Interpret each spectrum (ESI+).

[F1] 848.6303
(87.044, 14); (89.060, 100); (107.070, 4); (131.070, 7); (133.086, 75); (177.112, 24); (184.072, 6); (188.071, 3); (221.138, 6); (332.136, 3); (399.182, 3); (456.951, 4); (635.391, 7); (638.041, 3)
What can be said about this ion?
Ion formula probably C42H90NO15+. Confidence 0.58. Retention time: 6.4 min.
Assigned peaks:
  87.044: C4H7O2+
  89.060: C4H9O2+
  107.070: C4H11O3+
  131.070: C6H11O3+
  133.086: C6H13O3+
  177.112: C8H17O4+
  221.138: C10H21O5+
Structure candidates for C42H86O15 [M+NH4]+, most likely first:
  CCCCCCCCCCCCCCOCCOCCOCCOCCOCCOCCOCCOCCOCCOCCOCCOCCOCCOCCO (46%)
  other (54%)

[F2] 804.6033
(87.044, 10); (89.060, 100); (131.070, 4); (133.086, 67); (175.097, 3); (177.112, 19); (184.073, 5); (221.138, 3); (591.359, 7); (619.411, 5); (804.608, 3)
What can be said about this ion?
Low-mass fragments fit 89.060 C4H9O2+, 87.044 C4H7O2+. Often a marker: 89.060 (polyethylene glycol unit); isomers are possible. No confident formula. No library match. Retention time: 6.4 min.

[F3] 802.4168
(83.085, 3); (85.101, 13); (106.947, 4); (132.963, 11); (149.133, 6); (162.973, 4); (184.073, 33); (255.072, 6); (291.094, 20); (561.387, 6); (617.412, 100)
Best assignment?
Low-mass fragments fit 149.133 C11H17+, 85.101 C6H13+. No confident formula. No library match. Retention time: 6.5 min.

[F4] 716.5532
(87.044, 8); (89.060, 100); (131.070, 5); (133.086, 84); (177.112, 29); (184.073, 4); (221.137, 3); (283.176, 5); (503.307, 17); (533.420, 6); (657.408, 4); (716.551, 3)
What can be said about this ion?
Ion C36H78NO12+, likely [M+NH4]+ of C36H74O12; structure open. Confidence 0.76. Retention time: 6.5 min.
Assigned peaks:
  87.044: C4H7O2+
  89.060: C4H9O2+
  131.070: C6H11O3+
  133.086: C6H13O3+
  177.112: C8H17O4+
  283.176: C12H27O7+
  503.307: C22H47O12+
  716.551: C36H78NO12+ precursor
Structure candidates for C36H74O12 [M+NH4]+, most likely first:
  CCCCCCCCCCCCCCOCCOCCOCCOCCOCCOCCOCCOCCOCCOCCOCCO (46%)
  other (54%)

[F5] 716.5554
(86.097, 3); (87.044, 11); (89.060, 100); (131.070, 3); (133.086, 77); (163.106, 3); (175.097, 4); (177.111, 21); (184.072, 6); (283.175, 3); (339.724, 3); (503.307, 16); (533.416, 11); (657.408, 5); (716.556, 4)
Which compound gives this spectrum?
Ion C36H78NO12+, likely [M+NH4]+ of C36H74O12; structure open. Confidence 0.76. Retention time: 6.5 min.
Assigned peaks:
  87.044: C4H7O2+
  89.060: C4H9O2+
  133.086: C6H13O3+
  177.111: C8H17O4+
  503.307: C22H47O12+
  716.556: C36H78NO12+ precursor
Structure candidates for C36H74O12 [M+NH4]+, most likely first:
  CCCCCCCCCCCCCCOCCOCCOCCOCCOCCOCCOCCOCCOCCOCCOCCO (46%)
  other (54%)

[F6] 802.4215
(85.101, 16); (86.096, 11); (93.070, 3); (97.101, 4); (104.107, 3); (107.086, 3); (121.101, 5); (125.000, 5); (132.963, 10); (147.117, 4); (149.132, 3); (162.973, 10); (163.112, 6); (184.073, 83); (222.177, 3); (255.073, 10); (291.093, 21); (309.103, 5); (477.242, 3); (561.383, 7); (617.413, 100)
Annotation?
Low-mass fragments fit 163.112 C11H15O+, 86.096 C5H12N+, 85.101 C6H13+. No confident formula. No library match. Retention time: 6.7 min.

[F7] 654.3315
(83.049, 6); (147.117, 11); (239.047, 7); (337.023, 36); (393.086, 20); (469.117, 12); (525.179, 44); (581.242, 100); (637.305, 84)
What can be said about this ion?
[M+NH4]+ of C33H50O8P2; best candidate, uncertain: CC(C)(C)c1ccc(OP2(=O)OCC3(CO2)COP(=O)(Oc2ccc(C(C)(C)C)cc2C(C)(C)C)OC3)c(C(C)(C)C)c1. Confidence 0.66. Retention time: 7.4 min.
Assigned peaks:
  83.049: C5H7O+
  147.117: C11H15+
  239.047: C11H12O4P+
  337.023: C11H15O8P2+
  393.086: C15H23O8P2+
  469.117: C21H27O8P2+ (C12H27N lost)
  525.179: C25H35O8P2+ (C8H19N lost)
  581.242: C29H43O8P2+ (C4H11N lost)
  637.305: C33H51O8P2+ (NH3 lost)
Structure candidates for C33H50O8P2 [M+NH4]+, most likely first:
  CC(C)(C)c1ccc(OP2(=O)OCC3(CO2)COP(=O)(Oc2ccc(C(C)(C)C)cc2C(C)(C)C)OC3)c(C(C)(C)C)c1 (66%)
  other (34%)

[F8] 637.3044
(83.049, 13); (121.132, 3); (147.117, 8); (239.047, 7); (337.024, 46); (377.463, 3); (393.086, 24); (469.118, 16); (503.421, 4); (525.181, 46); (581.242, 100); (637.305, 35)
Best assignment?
Ion formula probably C33H51O8P2+. Confidence 0.77. Retention time: 7.4 min.
Assigned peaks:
  83.049: C5H7O+
  147.117: C11H15+
  239.047: C11H12O4P+
  337.024: C11H15O8P2+
  393.086: C15H23O8P2+
  469.118: C21H27O8P2+ (C12H24 lost)
  525.181: C25H35O8P2+ (C8H16 lost)
  581.242: C29H43O8P2+ (C4H8 lost)
  637.305: C33H51O8P2+ precursor

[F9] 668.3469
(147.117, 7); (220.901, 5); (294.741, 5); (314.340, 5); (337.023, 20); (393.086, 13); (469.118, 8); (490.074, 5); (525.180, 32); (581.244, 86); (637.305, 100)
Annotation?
Neutral losses: CH5N to 637.305. Low-mass fragments fit 147.117 C11H15+. Ranked ion formulas (unconfirmed): C34H54NO10S+ 0.16. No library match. Retention time: 7.4 min.

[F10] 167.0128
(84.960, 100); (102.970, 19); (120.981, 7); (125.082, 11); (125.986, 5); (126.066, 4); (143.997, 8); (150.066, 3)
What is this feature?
Reads as inorganic or metal-containing ion. Confidence 0.80. Retention time: 7.4 min.

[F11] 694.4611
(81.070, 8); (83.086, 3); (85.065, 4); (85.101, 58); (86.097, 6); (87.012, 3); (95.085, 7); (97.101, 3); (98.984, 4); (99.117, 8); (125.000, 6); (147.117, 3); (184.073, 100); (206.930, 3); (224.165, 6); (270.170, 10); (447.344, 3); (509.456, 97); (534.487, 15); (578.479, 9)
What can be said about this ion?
Low-mass fragments fit 99.117 C7H15+, 95.085 C7H11+, 86.097 C5H12N+, 85.101 C6H13+, 81.070 C6H9+. No confident formula. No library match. Retention time: 7.7 min.

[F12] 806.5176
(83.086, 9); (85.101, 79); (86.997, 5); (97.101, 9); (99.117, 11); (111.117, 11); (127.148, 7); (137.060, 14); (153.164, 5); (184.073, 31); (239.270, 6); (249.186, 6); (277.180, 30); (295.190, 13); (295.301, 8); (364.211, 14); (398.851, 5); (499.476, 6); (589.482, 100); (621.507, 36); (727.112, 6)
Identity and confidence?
Low-mass fragments fit 127.148 C9H19+, 111.117 C8H15+, 99.117 C7H15+, 97.101 C7H13+, 85.101 C6H13+, 83.086 C6H11+. No confident formula. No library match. Retention time: 8.0 min.

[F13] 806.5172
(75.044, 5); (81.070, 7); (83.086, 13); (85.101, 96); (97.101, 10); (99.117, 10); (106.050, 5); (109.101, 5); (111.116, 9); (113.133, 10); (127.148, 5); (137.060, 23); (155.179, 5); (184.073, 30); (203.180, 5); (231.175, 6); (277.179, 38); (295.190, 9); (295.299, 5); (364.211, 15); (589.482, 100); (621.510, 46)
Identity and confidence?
Low-mass fragments fit 155.179 C11H23+, 127.148 C9H19+, 113.133 C8H17+, 111.116 C8H15+, 106.050 C3H8NO3+, 99.117 C7H15+, 97.101 C7H13+, 85.101 C6H13+, 83.086 C6H11+, 81.070 C6H9+, 75.044 C3H7O2+. No confident formula. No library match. Retention time: 8.1 min.

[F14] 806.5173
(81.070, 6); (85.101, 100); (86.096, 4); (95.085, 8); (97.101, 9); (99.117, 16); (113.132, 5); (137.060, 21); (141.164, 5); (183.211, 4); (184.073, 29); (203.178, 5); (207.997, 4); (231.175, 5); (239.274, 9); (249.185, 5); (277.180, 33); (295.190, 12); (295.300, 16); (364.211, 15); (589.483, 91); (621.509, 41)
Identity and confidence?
Low-mass fragments fit 141.164 C10H21+, 99.117 C7H15+, 97.101 C7H13+, 95.085 C7H11+, 85.101 C6H13+, 81.070 C6H9+. No confident formula. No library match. Retention time: 8.2 min.

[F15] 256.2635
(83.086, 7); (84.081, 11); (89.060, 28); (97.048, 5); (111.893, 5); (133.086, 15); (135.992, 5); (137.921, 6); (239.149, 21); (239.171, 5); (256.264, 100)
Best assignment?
Ion formula probably C16H34NO+. The call may need more than this one scan. Retention time: 8.2 min.

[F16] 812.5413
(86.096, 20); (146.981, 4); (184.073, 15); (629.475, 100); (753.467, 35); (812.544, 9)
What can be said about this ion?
Ion formula probably C44H79NO10P+. This scan alone may not settle the call. Confidence 0.81. Retention time: 8.3 min.
Assigned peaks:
  86.096: C5H12N+
  184.073: C5H15NO4P+
  753.467: C41H70O10P+ (C3H9N lost)
  812.544: C44H79NO10P+ precursor

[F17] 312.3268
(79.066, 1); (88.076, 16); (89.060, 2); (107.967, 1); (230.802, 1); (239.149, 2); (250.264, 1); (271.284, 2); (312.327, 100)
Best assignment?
Ion formula probably C20H42NO+. Confidence 0.87. Retention time: 8.4 min.
Assigned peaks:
  88.076: C4H10NO+
  312.327: C20H42NO+ precursor
Structure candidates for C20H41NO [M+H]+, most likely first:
  4-hexadecylmorpholine, CCCCCCCCCCCCCCCCN1CCOCC1 (14%)
  other (86%)

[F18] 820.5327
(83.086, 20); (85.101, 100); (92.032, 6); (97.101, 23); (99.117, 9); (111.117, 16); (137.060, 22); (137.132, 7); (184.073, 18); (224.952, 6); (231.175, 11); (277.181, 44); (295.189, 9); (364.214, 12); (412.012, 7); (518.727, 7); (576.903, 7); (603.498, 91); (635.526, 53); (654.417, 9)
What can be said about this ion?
Low-mass fragments fit 137.132 C10H17+, 111.117 C8H15+, 99.117 C7H15+, 97.101 C7H13+, 85.101 C6H13+, 83.086 C6H11+. No confident formula. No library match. Retention time: 8.6 min.

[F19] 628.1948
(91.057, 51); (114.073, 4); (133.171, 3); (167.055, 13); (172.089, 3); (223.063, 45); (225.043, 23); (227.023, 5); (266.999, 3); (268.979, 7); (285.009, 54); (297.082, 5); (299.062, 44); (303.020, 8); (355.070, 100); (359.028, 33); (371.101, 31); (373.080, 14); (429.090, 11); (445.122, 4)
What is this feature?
Reads as siloxane background ion. Confidence 0.95. Retention time: 8.7 min.

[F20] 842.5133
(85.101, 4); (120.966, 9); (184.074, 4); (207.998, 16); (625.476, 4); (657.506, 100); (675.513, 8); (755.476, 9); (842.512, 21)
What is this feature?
Ion C42H78NNaO12P+, likely [M+Na]+ of C42H78NO12P; structure open. Confidence 0.78. Retention time: 8.8 min.
Assigned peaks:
  207.998: C3H8NNaO6P+
  842.512: C42H78NNaO12P+ precursor

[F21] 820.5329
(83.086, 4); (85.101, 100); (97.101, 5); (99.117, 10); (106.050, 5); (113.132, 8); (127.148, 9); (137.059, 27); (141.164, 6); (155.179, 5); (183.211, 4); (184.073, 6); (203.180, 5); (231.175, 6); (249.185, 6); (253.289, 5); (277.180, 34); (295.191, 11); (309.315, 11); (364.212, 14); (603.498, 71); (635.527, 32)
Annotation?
Probably PS 36:2;O2, C42H78NO12P, as [M+H]+. This ion alone may not settle the call. Confidence 0.73. Retention time: 8.9 min.
Assigned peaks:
  83.086: C6H11+
  85.101: C6H13+
  97.101: C7H13+
  99.117: C7H15+
  106.050: C3H8NO3+
  113.132: C8H17+
  127.148: C9H19+
  137.059: C8H9O2+
  141.164: C10H21+
  155.179: C11H23+
  183.211: C13H27+
  184.073: C5H15NO4P+
  203.180: C15H23+
  231.175: C16H23O+
  249.185: C16H25O2+
  253.289: C18H37+
  277.180: C17H25O3+
  295.191: C17H27O4+
  309.315: C21H41O+
  364.212: C20H30NO5+
  603.498: C38H67O5+
  635.527: C39H71O6+ (C3H8NO6P lost)

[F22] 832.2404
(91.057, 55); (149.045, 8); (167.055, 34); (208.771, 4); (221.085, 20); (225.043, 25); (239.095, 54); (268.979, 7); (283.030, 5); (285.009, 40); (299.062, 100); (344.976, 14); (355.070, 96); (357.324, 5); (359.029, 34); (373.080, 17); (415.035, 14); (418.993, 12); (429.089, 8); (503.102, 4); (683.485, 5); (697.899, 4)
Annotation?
Reads as siloxane background ion. Confidence 0.95. Retention time: 10.1 min.

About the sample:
Species: Tunicata
Acquired on: 6545 Q-TOF LC/MS
Preparation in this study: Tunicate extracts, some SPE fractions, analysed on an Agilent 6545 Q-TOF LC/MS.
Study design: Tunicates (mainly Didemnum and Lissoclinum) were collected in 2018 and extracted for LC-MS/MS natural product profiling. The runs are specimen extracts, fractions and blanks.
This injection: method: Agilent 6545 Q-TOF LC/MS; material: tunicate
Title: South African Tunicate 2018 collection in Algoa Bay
